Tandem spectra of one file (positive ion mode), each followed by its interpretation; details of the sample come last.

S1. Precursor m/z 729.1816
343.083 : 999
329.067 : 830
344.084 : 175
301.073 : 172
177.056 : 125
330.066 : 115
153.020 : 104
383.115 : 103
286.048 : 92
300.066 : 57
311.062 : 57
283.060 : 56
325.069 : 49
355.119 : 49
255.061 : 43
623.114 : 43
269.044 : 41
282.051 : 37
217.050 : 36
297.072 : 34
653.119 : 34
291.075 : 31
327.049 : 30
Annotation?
Best ion formula, uncertain: C36H34NaO15+. This ion alone may not settle the call. tR 180 s.
Annotated peaks: 153.020 C7H5O4+; 177.056 C10H9O3+; 255.061 C13H12NaO4+; 301.073 C16H13O6+

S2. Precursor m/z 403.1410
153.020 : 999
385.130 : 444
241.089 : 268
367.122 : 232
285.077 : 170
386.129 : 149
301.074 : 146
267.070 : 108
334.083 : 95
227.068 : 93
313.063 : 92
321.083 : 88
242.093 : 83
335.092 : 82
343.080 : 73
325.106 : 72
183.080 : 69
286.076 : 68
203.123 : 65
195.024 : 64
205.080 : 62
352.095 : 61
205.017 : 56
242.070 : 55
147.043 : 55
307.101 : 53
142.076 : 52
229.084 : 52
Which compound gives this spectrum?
Best ion formula, uncertain: C21H23O8+. A better scan would help confirm this. tR 157 s.
Annotated peaks: 147.043 C9H7O2+; 153.020 C7H5O4+; 183.080 C13H11O+; 227.068 C14H11O3+; 229.084 C14H13O3+; 285.077 C16H13O5+; 301.074 C16H13O6+; 325.106 C19H17O5+ (C2H6O3 lost); 335.092 C20H15O5+ (CH8O3 lost); 343.080 C18H15O7+ (C3H8O lost); 367.122 C21H19O6+ (2 H2O lost); 385.130 C21H21O7+ (H2O lost)

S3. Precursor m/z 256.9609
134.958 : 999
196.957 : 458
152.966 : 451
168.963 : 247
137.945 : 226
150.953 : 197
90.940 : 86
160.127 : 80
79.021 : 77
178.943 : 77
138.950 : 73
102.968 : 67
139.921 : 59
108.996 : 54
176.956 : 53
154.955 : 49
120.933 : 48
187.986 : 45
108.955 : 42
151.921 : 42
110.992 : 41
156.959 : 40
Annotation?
Likely inorganic or metal-containing ion. tR 480 s.

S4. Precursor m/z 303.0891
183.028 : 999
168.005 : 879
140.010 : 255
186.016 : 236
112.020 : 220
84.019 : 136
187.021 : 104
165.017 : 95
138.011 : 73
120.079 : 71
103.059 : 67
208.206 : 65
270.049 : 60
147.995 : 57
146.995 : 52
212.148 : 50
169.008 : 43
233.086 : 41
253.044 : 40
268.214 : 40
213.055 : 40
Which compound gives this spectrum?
Ion C16H15O6+, likely [M+H]+ of C16H14O6; structure open. tR 178 s.
Annotated peaks: 165.017 C8H5O4+; 183.028 C8H7O5+
Ranked candidates for C16H14O6 [M+H]+: 5,7-Dihydroxy-2-(2-hydroxyphenyl)-8-methoxychroman-4-one, COc1c(O)cc(O)c2c1OC(c1ccccc1O)CC2=O, p=0.06; 6-Methoxynaringenin, COc1c(O)cc2c(c1O)C(=O)CC(c1ccc(O)cc1)O2, p=0.04; none of these, p=0.90

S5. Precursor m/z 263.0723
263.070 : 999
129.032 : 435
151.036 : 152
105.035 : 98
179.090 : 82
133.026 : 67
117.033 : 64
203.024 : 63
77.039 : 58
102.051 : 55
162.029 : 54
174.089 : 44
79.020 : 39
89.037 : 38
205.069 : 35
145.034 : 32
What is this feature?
Best ion formula, uncertain: C17H11O3+. tR 225 s.
Annotated peaks: 77.039 C6H5+; 89.037 C7H5+; 105.035 C7H5O+; 117.033 C8H5O+; 129.032 C9H5O+; 263.070 C17H11O3+ precursor
Ranked candidates for C17H10O3 [M+H]+: 2-phenylfuro[2,3-h]chromen-4-one, O=c1cc(-c2ccccc2)oc2c1ccc1occc12, p=0.29; none of these, p=0.71

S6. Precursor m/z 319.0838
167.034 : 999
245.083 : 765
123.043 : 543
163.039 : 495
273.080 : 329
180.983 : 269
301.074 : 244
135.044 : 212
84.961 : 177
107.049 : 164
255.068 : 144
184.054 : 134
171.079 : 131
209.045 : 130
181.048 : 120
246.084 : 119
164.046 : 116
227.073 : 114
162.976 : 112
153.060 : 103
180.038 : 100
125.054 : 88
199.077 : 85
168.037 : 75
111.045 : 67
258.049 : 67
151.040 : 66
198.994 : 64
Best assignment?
[M+H]+ of C16H14O7; best candidate, uncertain: COc1cc(O)c2c(c1)OC(c1ccc(O)c(O)c1)C(O)C2=O. Class: Flavonoids. tR 149 s.
Annotated peaks: 107.049 C7H7O+; 111.045 C6H7O2+; 123.043 C7H7O2+; 135.044 C8H7O2+; 151.040 C8H7O3+; 163.039 C9H7O3+; 167.034 C8H7O4+; 171.079 C12H11O+; 181.048 C9H9O4+; 199.077 C13H11O2+; 209.045 C10H9O5+; 245.083 C14H13O4+ (C2H2O3 lost); 255.068 C15H11O4+ (CH2O2 + H2O lost); 301.074 C16H13O6+ (H2O lost)
Ranked candidates for C16H14O7 [M+H]+: COc1cc(O)c2c(c1)OC(c1ccc(O)c(O)c1)C(O)C2=O, p=0.54; Cc1c(O)cc2c(c1O)C(=O)C(O)C(c1ccc(O)c(O)c1)O2, p=0.11; Cc1c(O)cc(O)c2c1OC(c1ccc(O)c(O)c1)C(O)C2=O, p=0.05; none of these, p=0.30

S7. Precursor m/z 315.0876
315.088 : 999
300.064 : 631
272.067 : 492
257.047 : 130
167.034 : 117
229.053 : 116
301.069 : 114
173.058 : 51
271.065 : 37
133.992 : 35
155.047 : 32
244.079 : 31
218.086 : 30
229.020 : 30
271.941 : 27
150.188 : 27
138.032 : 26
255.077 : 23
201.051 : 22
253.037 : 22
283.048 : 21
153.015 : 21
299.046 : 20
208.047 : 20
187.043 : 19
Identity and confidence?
[M+H]+ of C17H14O6; best candidate, uncertain: Pilloin, COc1cc(O)c2c(=O)cc(-c3ccc(OC)c(O)c3)oc2c1. Class: Flavonoids. tR 197 s.
Annotated peaks: 167.034 C8H7O4+; 173.058 C11H9O2+; 257.047 C14H9O5+ (C3H6O lost); 315.088 C17H15O6+ precursor
Ranked candidates for C17H14O6 [M+H]+: Pilloin, COc1cc(O)c2c(=O)cc(-c3ccc(OC)c(O)c3)oc2c1, p=0.65; Velutin, COc1cc(O)c2c(=O)cc(-c3ccc(O)c(OC)c3)oc2c1, p=0.08; none of these, p=0.27

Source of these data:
Instrument: Maxis II HD Bruker q-TOF
Preparation in this study: Pooled pure compounds per plate column, analysed by LC-ESI-MS/MS on a Maxis II HD Bruker q-TOF in positive mode with one LC method.
Sample metadata: material: 2-phenylfuro[2,3-h]chromen-4-one; run type: standard
Study: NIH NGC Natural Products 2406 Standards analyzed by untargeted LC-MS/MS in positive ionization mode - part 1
